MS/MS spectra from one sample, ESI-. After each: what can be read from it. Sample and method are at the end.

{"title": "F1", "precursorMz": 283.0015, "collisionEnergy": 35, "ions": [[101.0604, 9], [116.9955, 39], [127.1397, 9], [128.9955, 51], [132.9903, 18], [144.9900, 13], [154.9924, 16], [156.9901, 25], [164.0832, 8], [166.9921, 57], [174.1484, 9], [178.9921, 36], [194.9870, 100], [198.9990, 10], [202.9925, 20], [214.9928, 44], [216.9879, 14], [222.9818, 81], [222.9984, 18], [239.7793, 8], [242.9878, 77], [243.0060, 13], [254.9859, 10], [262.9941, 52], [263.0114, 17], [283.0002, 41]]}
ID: Mass differences fit HF to 262.9941. Formula: undetermined. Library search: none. RT = 7.3 min

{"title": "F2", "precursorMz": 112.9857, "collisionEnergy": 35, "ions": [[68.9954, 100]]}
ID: Likely Trifluoroacetic acid, O=C(O)C(F)(F)F (C2HF3O2, [M-H]-). Likely class: Carboxylic acids and derivatives. A better scan would help confirm this. RT = 7.4 min.
Candidates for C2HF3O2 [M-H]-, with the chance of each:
- Trifluoroacetic acid, O=C(O)C(F)(F)F (77%)
- not listed (23%)
Peak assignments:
- 68.9954 CF3- (loss of CO2)

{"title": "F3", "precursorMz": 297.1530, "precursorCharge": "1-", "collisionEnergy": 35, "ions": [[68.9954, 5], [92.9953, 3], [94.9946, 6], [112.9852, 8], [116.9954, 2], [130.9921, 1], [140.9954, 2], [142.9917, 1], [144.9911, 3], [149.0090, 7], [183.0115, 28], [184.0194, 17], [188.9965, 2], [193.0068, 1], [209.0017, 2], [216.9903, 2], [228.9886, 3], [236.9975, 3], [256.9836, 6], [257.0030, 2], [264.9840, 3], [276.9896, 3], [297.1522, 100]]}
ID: Likely formula C16H26O3S ([M-H]-, ion C16H25O3S-). Likely class: Benzene and substituted derivatives. A better scan would help confirm this. The spectrum may be mixed. RT = 7.4 min.
Peak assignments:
- 183.0115 C8H7O3S-
- 184.0194 C8H8O3S-•
- 297.1522 precursor

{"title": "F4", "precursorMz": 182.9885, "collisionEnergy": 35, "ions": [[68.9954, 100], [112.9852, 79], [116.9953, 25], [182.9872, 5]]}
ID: Ion formula probably C3HF6O2-. The call may need more than this one scan. RT = 7.4 min.
Peak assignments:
- 68.9954 CF3-
- 112.9852 C2F3O2- (loss of CHF3)
- 182.9872 precursor

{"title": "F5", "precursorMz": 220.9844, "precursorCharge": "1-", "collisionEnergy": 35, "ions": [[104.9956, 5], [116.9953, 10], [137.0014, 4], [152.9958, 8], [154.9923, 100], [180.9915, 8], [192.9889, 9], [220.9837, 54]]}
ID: Ion formula probably C6F7O-. RT = 7.4 min.
Peak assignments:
- 104.9956 C4F3-
- 116.9953 C5F3-
- 154.9923 C5F5- (loss of CF2O)
- 192.9889 C5F7- (loss of CO)
- 220.9837 precursor

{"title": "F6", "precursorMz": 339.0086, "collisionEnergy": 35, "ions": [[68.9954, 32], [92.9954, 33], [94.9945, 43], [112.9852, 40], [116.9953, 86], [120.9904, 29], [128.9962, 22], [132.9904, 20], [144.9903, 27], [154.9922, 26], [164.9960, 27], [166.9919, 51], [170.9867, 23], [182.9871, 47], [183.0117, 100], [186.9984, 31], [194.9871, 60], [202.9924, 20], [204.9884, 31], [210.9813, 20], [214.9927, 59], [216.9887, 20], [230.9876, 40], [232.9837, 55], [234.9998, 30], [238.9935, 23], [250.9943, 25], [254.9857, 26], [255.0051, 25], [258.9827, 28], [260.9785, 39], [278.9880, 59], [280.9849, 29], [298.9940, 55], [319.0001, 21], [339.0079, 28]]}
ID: Likely metal adduct ion. RT = 7.4 min

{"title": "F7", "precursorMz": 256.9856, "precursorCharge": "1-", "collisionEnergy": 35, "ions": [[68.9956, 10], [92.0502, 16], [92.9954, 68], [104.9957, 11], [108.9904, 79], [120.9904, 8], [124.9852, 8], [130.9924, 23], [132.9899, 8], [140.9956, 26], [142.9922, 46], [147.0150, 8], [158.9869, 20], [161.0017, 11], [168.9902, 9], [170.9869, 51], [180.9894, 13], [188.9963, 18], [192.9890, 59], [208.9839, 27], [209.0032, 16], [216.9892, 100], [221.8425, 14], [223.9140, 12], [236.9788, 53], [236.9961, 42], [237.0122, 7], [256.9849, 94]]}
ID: Mass differences fit HF to 236.9788. Formula: undetermined. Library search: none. RT = 7.4 min

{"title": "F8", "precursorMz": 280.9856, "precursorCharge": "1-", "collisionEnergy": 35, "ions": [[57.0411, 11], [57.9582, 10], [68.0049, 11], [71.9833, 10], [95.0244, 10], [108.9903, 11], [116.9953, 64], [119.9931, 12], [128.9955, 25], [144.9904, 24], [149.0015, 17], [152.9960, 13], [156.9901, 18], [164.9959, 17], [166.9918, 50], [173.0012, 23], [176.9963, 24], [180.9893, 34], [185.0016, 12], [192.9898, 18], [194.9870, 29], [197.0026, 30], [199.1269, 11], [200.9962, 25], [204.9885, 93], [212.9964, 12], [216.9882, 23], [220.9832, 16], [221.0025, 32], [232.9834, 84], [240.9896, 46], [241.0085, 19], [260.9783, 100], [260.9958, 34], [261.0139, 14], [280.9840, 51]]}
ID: Mass differences fit HF to 260.9783. Formula: undetermined. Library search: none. RT = 7.4 min

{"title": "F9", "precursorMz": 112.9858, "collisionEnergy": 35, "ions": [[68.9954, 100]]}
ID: Likely Trifluoroacetic acid, O=C(O)C(F)(F)F (C2HF3O2, [M-H]-). Likely class: Carboxylic acids and derivatives. A better scan would help confirm this. RT = 7.4 min.
Candidates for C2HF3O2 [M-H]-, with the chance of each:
- Trifluoroacetic acid, O=C(O)C(F)(F)F (77%)
- not listed (23%)
Peak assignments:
- 68.9954 CF3- (loss of CO2)

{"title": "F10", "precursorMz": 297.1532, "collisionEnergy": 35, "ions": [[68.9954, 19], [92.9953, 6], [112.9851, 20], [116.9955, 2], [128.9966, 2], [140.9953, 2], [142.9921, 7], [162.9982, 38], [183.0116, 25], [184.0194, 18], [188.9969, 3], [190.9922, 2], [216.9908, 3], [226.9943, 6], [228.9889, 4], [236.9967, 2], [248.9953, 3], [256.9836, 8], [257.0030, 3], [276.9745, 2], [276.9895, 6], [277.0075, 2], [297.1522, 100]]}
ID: The ion is C16H25O3S-. A better scan would help confirm this. The spectrum may be mixed. RT = 7.4 min

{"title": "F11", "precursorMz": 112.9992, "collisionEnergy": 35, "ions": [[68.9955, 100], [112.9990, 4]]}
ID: The ion is C3HN2O3-. Some main peaks are unassigned, so the spectrum may be mixed. The spectrum may be mixed. RT = 7.4 min

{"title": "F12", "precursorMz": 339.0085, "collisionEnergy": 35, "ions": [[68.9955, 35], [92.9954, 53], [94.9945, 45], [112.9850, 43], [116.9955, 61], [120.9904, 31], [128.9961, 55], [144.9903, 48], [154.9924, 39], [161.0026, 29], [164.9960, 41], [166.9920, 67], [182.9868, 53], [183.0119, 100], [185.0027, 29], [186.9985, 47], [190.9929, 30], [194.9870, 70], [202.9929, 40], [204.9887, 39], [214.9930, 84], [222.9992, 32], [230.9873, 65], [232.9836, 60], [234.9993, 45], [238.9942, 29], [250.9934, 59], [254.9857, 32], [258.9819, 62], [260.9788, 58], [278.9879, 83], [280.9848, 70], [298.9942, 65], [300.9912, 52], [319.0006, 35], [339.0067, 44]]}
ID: Likely metal adduct ion. RT = 7.4 min

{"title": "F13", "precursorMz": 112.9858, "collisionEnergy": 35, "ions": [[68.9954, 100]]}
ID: Likely formula C2HF3O2 ([M-H]-, ion C2F3O2-). Likely class: Carboxylic acids and derivatives. A better scan would help confirm this. RT = 7.4 min.
Candidates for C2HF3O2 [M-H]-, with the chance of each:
- Trifluoroacetic acid, O=C(O)C(F)(F)F (43%)
- 2,2-difluoro-2-hydroxyacetyl fluoride, O=C(F)C(O)(F)F (8%)
- 3,3,4-trifluorodioxetane, FC1OOC1(F)F (3%)
- not listed (46%)
Peak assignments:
- 68.9954 CF3- (loss of CO2)

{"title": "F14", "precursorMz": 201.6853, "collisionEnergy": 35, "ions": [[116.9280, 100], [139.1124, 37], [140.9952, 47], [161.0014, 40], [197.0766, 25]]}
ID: Likely inorganic or metal-containing ion. A better scan would help confirm this. RT = 7.5 min

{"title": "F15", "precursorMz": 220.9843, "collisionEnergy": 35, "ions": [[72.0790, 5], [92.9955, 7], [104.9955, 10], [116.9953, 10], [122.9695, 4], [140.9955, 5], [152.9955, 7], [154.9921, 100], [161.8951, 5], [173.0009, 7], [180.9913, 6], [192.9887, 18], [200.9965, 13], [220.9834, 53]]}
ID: Ion formula probably C6F7O-. RT = 7.5 min.
Peak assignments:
- 92.9955 C3F3-
- 104.9955 C4F3-
- 116.9953 C5F3-
- 154.9921 C5F5- (loss of CF2O)
- 192.9887 C5F7- (loss of CO)
- 220.9834 precursor

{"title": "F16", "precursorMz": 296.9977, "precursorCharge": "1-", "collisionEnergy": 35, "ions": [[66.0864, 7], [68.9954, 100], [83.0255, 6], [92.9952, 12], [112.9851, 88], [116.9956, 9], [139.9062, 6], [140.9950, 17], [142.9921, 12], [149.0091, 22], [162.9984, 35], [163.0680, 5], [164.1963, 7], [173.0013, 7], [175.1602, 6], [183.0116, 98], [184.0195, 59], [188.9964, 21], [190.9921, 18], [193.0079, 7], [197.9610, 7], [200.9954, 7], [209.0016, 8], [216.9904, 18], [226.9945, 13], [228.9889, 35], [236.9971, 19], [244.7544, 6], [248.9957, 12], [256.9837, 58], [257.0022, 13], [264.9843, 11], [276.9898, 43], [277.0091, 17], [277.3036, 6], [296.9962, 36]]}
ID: Ion formula probably C9H4F6NaO3-. This ion alone may not settle the call. The spectrum may be mixed. RT = 7.5 min.
Peak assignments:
- 112.9851 C2F3O2-
- 142.9921 C4H2F2NaO2-
- 162.9984 C4H3F3NaO2-
- 173.0013 C8HF4-
- 188.9964 C8HF4O-
- 209.0016 C8H2F5O- (loss of CH2FNaO2)
- 236.9971 C9H2F5O2- (loss of H2FNaO)
- 276.9898 C9H3F5NaO3- (loss of HF)
- 296.9962 precursor

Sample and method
Source: Homo sapiens
Acquired on: Thermo Orbitrap Fusion Lumos Tribrid
Study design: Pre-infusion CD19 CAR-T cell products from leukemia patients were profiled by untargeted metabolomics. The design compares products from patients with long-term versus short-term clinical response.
This injection: clinical group: leukemia; material: pre-infusion CD19 CAR-T cells; method: reversed-phase negative mode; sample source: CAR-T cells; outcome: Short term responders
Dataset: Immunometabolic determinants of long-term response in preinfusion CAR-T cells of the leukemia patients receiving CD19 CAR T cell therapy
